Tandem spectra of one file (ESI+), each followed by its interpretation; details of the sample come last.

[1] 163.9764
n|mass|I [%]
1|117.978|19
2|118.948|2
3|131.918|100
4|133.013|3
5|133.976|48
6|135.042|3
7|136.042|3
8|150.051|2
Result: Reads as inorganic or metal-containing ion. This scan alone may not settle the call. Confidence 0.69. RT 16.6 min.

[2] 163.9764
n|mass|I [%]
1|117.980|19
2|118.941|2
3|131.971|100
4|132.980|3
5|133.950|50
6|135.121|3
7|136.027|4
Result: Reads as inorganic or metal-containing ion. This scan alone may not settle the call. Confidence 0.70. RT 16.6 min.

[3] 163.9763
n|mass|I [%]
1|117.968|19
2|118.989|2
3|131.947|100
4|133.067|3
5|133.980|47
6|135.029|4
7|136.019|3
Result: Reads as inorganic or metal-containing ion. This scan alone may not settle the call. Confidence 0.68. RT 16.6 min.

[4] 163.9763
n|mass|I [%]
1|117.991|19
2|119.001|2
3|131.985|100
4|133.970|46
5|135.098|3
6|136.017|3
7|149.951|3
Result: Probably not a sample metabolite as such: nickel adduct ion, NiC7H6O+. This scan alone may not settle the call. Confidence 0.63. RT 16.7 min.

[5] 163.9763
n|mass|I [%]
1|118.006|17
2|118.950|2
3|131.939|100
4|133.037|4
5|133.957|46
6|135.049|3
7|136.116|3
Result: Reads as inorganic or metal-containing ion. This scan alone may not settle the call. Confidence 0.72. RT 16.6 min.

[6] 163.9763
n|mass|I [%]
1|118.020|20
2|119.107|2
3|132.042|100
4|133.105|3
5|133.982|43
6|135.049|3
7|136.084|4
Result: Reads as inorganic or metal-containing ion. This scan alone may not settle the call. Confidence 0.74. RT 16.5 min.

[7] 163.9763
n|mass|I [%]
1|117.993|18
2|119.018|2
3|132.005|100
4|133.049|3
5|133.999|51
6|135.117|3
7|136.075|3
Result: Reads as inorganic or metal-containing ion. This scan alone may not settle the call. Confidence 0.73. RT 16.6 min.

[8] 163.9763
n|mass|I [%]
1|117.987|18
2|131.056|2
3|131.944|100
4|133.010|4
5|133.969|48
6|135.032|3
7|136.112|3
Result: Reads as inorganic or metal-containing ion. This scan alone may not settle the call. Confidence 0.75. RT 16.6 min.

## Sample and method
Species: Homo sapiens
Instrument: LTQ Orbitrap Velos (Thermo Scientific)
Material: maternal plasma
Data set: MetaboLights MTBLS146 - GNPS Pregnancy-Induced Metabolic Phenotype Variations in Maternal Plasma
